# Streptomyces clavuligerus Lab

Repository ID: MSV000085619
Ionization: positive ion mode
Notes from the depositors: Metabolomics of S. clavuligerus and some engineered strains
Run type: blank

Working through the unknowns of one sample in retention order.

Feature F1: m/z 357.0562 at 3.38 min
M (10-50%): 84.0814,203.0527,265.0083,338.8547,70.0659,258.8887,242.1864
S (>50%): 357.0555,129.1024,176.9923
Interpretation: Mass differences fit C6H12O6 to 176.9923. Fragments with one fitting formula: 129.1024 C6H13N2O+, 84.0814 C5H10N+. Commonly read as 84.0814 (lysine or pipecolate immonium), though other structures fit. No confident formula. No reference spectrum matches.

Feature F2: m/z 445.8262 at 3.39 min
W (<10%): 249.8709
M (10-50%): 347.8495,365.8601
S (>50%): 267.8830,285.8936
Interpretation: Reads as inorganic or metal-containing ion. Confidence 0.80.

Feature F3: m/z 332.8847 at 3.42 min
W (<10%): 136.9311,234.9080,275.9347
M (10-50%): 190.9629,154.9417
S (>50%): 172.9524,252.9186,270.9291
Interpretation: Reads as inorganic or metal-containing ion. Confidence 0.80.

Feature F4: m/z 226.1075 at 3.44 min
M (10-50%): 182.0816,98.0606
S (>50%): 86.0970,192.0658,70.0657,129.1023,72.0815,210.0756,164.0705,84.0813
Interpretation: C11H16NO4+; most likely C11H15NO4 as [M+H]+. No structure assigned. Confidence 0.72.
Peak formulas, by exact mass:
  210.0756: C10H12NO4+ loss of CH4
  192.0658: C10H10NO3+ loss of CH6O
  182.0816: C9H12NO3+ loss of C2H4O
  164.0705: C9H10NO2+ loss of C2H6O2
  98.0606: C5H8NO+ loss of C6H8O3
  86.0970: C5H12N+ loss of C6H4O4
  84.0813: C5H10N+ loss of C6H6O4
  72.0815: C4H10N+ loss of C7H6O4
  70.0657: C4H8N+ loss of C7H8O4

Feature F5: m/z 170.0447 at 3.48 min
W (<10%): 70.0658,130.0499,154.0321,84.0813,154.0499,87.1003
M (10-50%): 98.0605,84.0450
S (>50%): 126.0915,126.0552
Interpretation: C7H8NO4+; most likely C7H7NO4 as [M+H]+. No structure assigned. Confidence 0.94.
Peak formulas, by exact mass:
  126.0552: C6H8NO2+ loss of CO2
  98.0605: C5H8NO+ loss of C2O3
  84.0450: C4H6NO+ loss of C3H2O3
  70.0658: C4H8N+ loss of C3O4

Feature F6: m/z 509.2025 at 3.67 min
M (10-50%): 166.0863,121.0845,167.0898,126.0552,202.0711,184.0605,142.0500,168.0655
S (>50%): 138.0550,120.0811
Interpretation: Fragments with one fitting formula: 168.0655 C8H10NO3+, 142.0500 C6H8NO3+, 138.0550 C7H8NO2+, 126.0552 C6H8NO2+, 120.0811 C8H10N+. Commonly read as 120.0811 (phenylalanine immonium), though other structures fit. Candidate ion formulas, none certain: C26H29N4O7+ 0.12. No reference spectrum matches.

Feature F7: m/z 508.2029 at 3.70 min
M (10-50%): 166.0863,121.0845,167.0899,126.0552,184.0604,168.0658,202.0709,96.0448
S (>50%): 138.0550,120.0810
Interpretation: Best ion formula, uncertain: C21H34NO13+. Confidence 0.58.
Peak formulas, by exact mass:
  202.0709: C8H12NO5+
  184.0604: C8H10NO4+
  168.0658: C8H10NO3+
  166.0863: C9H12NO2+
  138.0550: C7H8NO2+
  126.0552: C6H8NO2+
  120.0810: C8H10N+
  96.0448: C5H6NO+

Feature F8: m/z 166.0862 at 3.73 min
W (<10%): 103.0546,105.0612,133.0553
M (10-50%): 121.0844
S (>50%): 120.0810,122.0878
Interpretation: [M+H]+ of C9H11NO2: Phenylalanine, NC(Cc1ccccc1)C(=O)O. Much of the strong signal is not assigned to this ion.

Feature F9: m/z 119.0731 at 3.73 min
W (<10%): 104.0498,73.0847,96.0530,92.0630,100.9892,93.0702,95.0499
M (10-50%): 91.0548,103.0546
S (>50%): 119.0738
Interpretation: Mass differences fit HCN to 92.0630. Fragments with one fitting formula: 104.0498 C7H6N+, 103.0546 C8H7+, 91.0548 C7H7+. Commonly read as 91.0548 (benzyl or tropylium), though other structures fit. No confident formula. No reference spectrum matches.

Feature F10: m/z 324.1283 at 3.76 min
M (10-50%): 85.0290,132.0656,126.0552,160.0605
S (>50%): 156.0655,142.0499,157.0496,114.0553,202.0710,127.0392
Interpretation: Best ion formula, uncertain: C12H22NO9+. Confidence 0.81.
Peak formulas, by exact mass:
  202.0710: C8H12NO5+ loss of C4H10O4
  160.0605: C6H10NO4+ loss of C6H12O5
  157.0496: C7H9O4+ loss of C5H13NO5
  156.0655: C7H10NO3+ loss of C5H12O6
  142.0499: C6H8NO3+ loss of C6H14O6
  132.0656: C5H10NO3+ loss of C7H12O6
  127.0392: C6H7O3+ loss of C6H15NO6
  126.0552: C6H8NO2+ loss of C6H14O7
  114.0553: C5H8NO2+
  85.0290: C4H5O2+

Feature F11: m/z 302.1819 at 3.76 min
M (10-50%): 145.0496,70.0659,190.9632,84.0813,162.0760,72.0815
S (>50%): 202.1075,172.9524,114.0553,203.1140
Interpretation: C12H24N5O4+; most likely C12H23N5O4 as [M+H]+. No structure assigned. Likely class: Carboxylic acids and derivatives. Confidence 0.89.
Peak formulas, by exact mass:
  203.1140: C7H15N4O3+ loss of C5H9NO
  202.1075: C9H16NO4+ loss of C3H8N4
  162.0760: C6H12NO4+ loss of C6H12N4
  145.0496: C6H9O4+ loss of C6H15N5
  114.0553: C5H8NO2+ loss of C7H16N4O2
  84.0813: C5H10N+
  72.0815: C4H10N+
  70.0659: C4H8N+

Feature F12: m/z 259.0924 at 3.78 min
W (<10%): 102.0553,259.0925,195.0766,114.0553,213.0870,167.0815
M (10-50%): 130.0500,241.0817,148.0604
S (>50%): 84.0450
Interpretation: [M+H-H2O]+ of C10H16N2O7; a weak lead is Glu-glu, NC(CCC(=O)O)C(=O)NC(CCC(=O)O)C(=O)O or something close to it. Likely class: Carboxylic acids and derivatives. Confidence 0.54.
Candidates, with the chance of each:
  Glu-glu, NC(CCC(=O)O)C(=O)NC(CCC(=O)O)C(=O)O as [M+H-H2O]+ 0.54
  PyroGlu-Glu, O=C(O)CCC(NC(=O)C1CCC(=O)N1)C(=O)O as [M+H]+ 0.17
  .gamma.-Glutamyl-L-glutamic Acid, NC(CCC(=O)NC(CCC(=O)O)C(=O)O)C(=O)O as [M+H-H2O]+ 0.08
  other 0.21
Peak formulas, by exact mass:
  259.0925: precursor
  241.0817: C10H13N2O5+ loss of H2O
  213.0870: C9H13N2O4+ loss of CH2O2
  195.0766: C9H11N2O3+ loss of CH2O2 + H2O
  148.0604: C5H10NO4+ loss of C5H5NO2
  130.0500: C5H8NO3+ loss of C5H7NO3
  114.0553: C5H8NO2+ loss of C5H7NO4
  102.0553: C4H8NO2+ loss of C6H7NO4
  84.0450: C4H6NO+ loss of C6H9NO5

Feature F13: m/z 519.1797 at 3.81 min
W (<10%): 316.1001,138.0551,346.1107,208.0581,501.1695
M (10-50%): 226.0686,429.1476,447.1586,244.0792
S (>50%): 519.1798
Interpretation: Likely (NAG)(NAM)-None, CC(=O)NC1C(OC2C(CO)OC(O)C(NC(C)=O)C2OC(C)C(=O)O)OC(CO)C(O)C1O (C19H32N2O13, [M+Na]+). Likely class: Organooxygen compounds. Confidence 0.75.
Candidates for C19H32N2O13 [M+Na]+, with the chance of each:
  (NAG)(NAM)-None, CC(=O)NC1C(OC2C(CO)OC(O)C(NC(C)=O)C2OC(C)C(=O)O)OC(CO)C(O)C1O 0.75
  CC(=O)NC(C=O)C(OC(C)C(=O)O)C(OC1OC(CO)C(O)C(O)C1NC(C)=O)C(O)CO 0.10
  beta-MurNAc-(1->4)-GlcpNAc, CC(=O)NC1C(O)OC(CO)C(OC2OC(CO)C(O)C(OC(C)C(=O)O)C2NC(C)=O)C1O 0.03
  other 0.12
Peak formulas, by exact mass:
  519.1798: precursor
  501.1695: C19H30N2NaO12+ loss of H2O
  447.1586: C16H28N2NaO11+ loss of C3H4O2
  429.1476: C16H26N2NaO10+ loss of C3H6O3
  346.1107: C12H21NNaO9+ loss of C7H11NO4
  316.1001: C11H19NNaO8+
  244.0792: C8H15NNaO6+
  226.0686: C8H13NNaO5+
  208.0581: C8H11NNaO4+
  138.0551: C7H8NO2+

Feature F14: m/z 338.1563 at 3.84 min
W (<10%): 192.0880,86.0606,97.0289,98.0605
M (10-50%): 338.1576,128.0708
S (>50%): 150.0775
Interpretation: C13H20N7O4+; most likely C13H19N7O4 as [M+H]+. No structure assigned. Likely class: Purine nucleosides. Confidence 0.82.
Peak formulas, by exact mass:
  338.1576: precursor
  192.0880: C8H10N5O+ loss of C5H10N2O3
  150.0775: C6H8N5+ loss of C7H12N2O4
  128.0708: C6H10NO2+
  86.0606: C4H8NO+

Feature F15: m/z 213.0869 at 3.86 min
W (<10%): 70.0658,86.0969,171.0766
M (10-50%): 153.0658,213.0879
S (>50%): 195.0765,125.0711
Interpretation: [M+H]+ of C9H12N2O4; a weak lead is O=C(O)CC1NC(=O)C2CCCN2C1=O or something close to it. Likely class: Carboxylic acids and derivatives. Confidence 0.57.
Candidates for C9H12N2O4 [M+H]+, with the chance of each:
  O=C(O)CC1NC(=O)C2CCCN2C1=O 0.57
  other 0.43
Peak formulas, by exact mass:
  213.0879: precursor
  195.0765: C9H11N2O3+ loss of H2O
  153.0658: C7H9N2O2+ loss of C2H4O2
  125.0711: C6H9N2O+ loss of C3H4O3
  70.0658: C4H8N+ loss of C5H5NO4

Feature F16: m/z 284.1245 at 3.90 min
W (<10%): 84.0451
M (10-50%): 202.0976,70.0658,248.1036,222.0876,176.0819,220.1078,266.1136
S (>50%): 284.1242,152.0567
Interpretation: Mass differences fit H2O to 266.1136, 2 H2O to 248.1036, CH2O2 + H2O to 220.1078. Fragments with one fitting formula: 84.0451 C4H6NO+, 70.0658 C4H8N+. Commonly read as 70.0658 (proline immonium), though other structures fit. No confident formula. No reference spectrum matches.

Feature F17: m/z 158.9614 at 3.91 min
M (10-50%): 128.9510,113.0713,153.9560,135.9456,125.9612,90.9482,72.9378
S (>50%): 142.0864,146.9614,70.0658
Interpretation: Reads as iron adduct ion (FeC3H5NO3+). Confidence 0.94.

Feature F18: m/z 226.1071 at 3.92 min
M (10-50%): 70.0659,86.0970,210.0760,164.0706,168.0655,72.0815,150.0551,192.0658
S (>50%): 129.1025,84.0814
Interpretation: Best ion formula, uncertain: C11H16NO4+. Confidence 0.57.
Peak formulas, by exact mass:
  210.0760: C10H12NO4+ loss of CH4
  192.0658: C10H10NO3+ loss of CH6O
  168.0655: C8H10NO3+ loss of C3H6O
  164.0706: C9H10NO2+ loss of C2H6O2
  150.0551: C8H8NO2+ loss of C3H8O2
  86.0970: C5H12N+ loss of C6H4O4
  84.0814: C5H10N+ loss of C6H6O4
  72.0815: C4H10N+ loss of C7H6O4
  70.0659: C4H8N+ loss of C7H8O4

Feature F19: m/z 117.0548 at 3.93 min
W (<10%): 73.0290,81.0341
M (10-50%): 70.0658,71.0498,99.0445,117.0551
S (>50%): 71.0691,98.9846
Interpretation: Mass differences fit H2O to 99.0445, CH2O2 to 71.0498. Fragments with one fitting formula: 99.0445 C5H7O2+, 73.0290 C3H5O2+, 71.0498 C4H7O+. No confident formula. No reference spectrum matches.

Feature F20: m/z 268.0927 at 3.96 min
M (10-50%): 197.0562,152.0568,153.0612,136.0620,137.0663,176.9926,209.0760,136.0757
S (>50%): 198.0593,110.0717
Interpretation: Fragments with one fitting formula: 136.0757 C8H10NO+, 136.0620 C5H6N5+, 110.0717 C5H8N3+. Commonly read as 136.0620 (protonated adenine), 110.0717 (histidine immonium), though other structures fit. No confident formula. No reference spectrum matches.

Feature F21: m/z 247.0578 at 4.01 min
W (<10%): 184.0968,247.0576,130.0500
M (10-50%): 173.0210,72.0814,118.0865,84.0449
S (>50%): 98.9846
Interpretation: Tentatively glycero-3-phospho-(1'-glycerol), O=P(O)(OCC(O)CO)OCC(O)CO (C6H15O8P, [M+H]+). Confidence 0.53.
Candidates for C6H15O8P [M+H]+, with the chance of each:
  glycero-3-phospho-(1'-glycerol), O=P(O)(OCC(O)CO)OCC(O)CO 0.53
  bis(1,3-dihydroxypropan-2-yl) hydrogen phosphate, O=P(O)(OC(CO)CO)OC(CO)CO 0.08
  O=P(O)(OCC(O)CO)OC(CO)CO 0.05
  other 0.34
Peak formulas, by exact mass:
  247.0576: precursor
  173.0210: C3H10O6P+ loss of C3H6O2
  98.9846: H4O4P+ loss of C6H12O4

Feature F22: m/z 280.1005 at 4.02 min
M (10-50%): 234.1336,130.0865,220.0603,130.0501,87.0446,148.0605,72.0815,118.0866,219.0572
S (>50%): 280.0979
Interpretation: Fragments with one fitting formula: 130.0865 C6H12NO2+, 130.0501 C5H8NO3+, 118.0866 C5H12NO2+, 87.0446 C4H7O2+, 72.0815 C4H10N+. No confident formula. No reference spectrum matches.

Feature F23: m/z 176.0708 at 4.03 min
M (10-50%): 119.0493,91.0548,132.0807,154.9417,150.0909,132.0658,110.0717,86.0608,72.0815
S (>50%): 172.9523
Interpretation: Best ion formula, uncertain: C10H10NO2+. Much of the strong signal is not assigned to this ion.

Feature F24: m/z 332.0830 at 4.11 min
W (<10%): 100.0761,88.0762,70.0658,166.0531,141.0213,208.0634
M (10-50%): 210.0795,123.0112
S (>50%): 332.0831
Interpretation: Fragments with one fitting formula: 100.0761 C5H10NO+, 88.0762 C4H10NO+, 70.0658 C4H8N+. Candidate ion formulas, none certain: C13H19ClN3O3S+ 0.18. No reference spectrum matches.

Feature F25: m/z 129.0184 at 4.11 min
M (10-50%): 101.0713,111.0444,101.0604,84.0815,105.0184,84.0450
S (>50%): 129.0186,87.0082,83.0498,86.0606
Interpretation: Mass differences fit C2H2O to 87.0082. Fragments with one fitting formula: 87.0082 C3H3O3+. No confident formula. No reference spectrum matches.

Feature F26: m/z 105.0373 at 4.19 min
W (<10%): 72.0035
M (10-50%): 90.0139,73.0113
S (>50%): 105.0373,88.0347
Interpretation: C4H9OS+; most likely C4H8OS as [M+H]+. No structure assigned. Confidence 0.88.
Peak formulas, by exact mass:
  105.0373: precursor
  73.0113: C3H5S+ loss of CH4O

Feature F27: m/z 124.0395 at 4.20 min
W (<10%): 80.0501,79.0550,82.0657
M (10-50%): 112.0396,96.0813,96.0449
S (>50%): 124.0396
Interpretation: C6H6NO2+; most likely C6H5NO2 as [M+H]+. No structure assigned. Confidence 0.77.
Peak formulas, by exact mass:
  124.0396: precursor
  96.0449: C5H6NO+ loss of CO
  80.0501: C5H6N+ loss of CO2

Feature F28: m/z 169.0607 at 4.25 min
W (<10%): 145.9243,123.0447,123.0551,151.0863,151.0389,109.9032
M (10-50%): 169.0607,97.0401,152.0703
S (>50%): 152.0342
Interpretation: C7H9N2O3+; most likely C7H8N2O3 as [M+H]+. No structure assigned. Confidence 0.81.
Peak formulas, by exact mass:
  169.0607: precursor
  152.0342: C7H6NO3+ loss of NH3
  123.0551: C6H7N2O+ loss of CH2O2
  97.0401: C4H5N2O+ loss of C3H4O2

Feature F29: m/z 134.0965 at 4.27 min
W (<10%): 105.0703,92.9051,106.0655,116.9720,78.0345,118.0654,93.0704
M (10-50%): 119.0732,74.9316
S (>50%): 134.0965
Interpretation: Likely Halostachine, CNCC(O)c1ccccc1 (C9H13NO, [M+H-H2O]+). Confidence 0.77.
Candidates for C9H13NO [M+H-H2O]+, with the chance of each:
  Halostachine, CNCC(O)c1ccccc1 0.77
  other 0.23
Peak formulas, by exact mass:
  134.0965: precursor
  119.0732: C8H9N+•
  118.0654: C8H8N+ loss of CH4
  106.0655: C7H8N+ loss of C2H4
  105.0703: C8H9+ loss of CH3N
  93.0704: C7H9+ loss of C2H3N
  78.0345: C5H4N+ loss of C4H8

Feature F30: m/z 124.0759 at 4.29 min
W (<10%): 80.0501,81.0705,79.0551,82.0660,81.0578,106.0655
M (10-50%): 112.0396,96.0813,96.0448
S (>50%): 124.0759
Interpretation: Ion formula C7H10NO+; adduct and structure open. Confidence 1.00.
Peak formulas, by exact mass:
  124.0759: precursor
  96.0813: C6H10N+ loss of CO
  96.0448: C5H6NO+ loss of C2H4
  82.0660: C5H8N+ loss of C2H2O
  81.0705: C6H9+ loss of HNCO
  80.0501: C5H6N+ loss of C2H4O
  79.0551: C6H7+ loss of CH3NO

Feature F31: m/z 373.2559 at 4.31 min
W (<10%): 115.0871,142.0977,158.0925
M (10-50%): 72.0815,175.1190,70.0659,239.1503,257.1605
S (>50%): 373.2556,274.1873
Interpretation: [M+H]+ of C16H32N6O4; a weak lead is Val-Arg-Val, CC(C)C(N)C(=O)NC(CCCN=C(N)N)C(=O)NC(C(=O)O)C(C)C or something close to it. Likely class: Polypeptides. Confidence 0.51.
Candidates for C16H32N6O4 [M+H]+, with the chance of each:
  Val-Arg-Val, CC(C)C(N)C(=O)NC(CCCN=C(N)N)C(=O)NC(C(=O)O)C(C)C 0.35
  other 0.65
Peak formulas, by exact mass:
  373.2556: precursor
  274.1873: C11H24N5O3+ loss of C5H9NO
  257.1605: C11H21N4O3+ loss of C5H12N2O
  239.1503: C11H19N4O2+ loss of C5H14N2O2
  175.1190: C6H15N4O2+ loss of C10H18N2O2
  158.0925: C6H12N3O2+
  142.0977: C6H12N3O+
  115.0871: C5H11N2O+
  72.0815: C4H10N+
  70.0659: C4H8N+

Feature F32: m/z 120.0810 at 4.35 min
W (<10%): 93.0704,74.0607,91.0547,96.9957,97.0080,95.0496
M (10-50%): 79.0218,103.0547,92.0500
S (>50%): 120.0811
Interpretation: Ion formula C8H10N+; adduct and structure open. Confidence 1.00.
Peak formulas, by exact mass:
  120.0811: precursor
  103.0547: C8H7+ loss of NH3
  93.0704: C7H9+ loss of HCN
  92.0500: C6H6N+ loss of C2H4
  91.0547: C7H7+ loss of CH3N

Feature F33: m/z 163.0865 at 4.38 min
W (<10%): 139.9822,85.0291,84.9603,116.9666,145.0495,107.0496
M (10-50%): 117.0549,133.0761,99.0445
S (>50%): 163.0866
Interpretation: Best ion formula, uncertain: C9H11N2O+.

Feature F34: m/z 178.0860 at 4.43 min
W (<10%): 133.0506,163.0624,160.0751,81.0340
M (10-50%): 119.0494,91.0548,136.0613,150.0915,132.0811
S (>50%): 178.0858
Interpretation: Ion formula C10H12NO2+; adduct and structure open. Confidence 1.00.
Candidates, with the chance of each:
  N-Acetyldopamine, CC(=O)NCCc1ccc(O)c(O)c1 as [M+H-H2O]+ 0.26
  4-methyl-5-(2-methyl-1,3-oxazol-4-yl)penta-2,4-dienal, CC(C=CC=O)=Cc1coc(C)n1 as [M+H]+ 0.08
  CN1CC23CC1C=CC2=CC(=O)O3 as [M+H]+ 0.06
  other 0.60
Peak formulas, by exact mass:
  178.0858: precursor
  163.0624: C9H9NO2+•
  160.0751: C10H10NO+ loss of H2O
  150.0915: C9H12NO+ loss of CO
  132.0811: C9H10N+ loss of CH2O2
  119.0494: C8H7O+ loss of C2H5NO
  91.0548: C7H7+ loss of C3H5NO2
  81.0340: C5H5O+ loss of C5H7NO
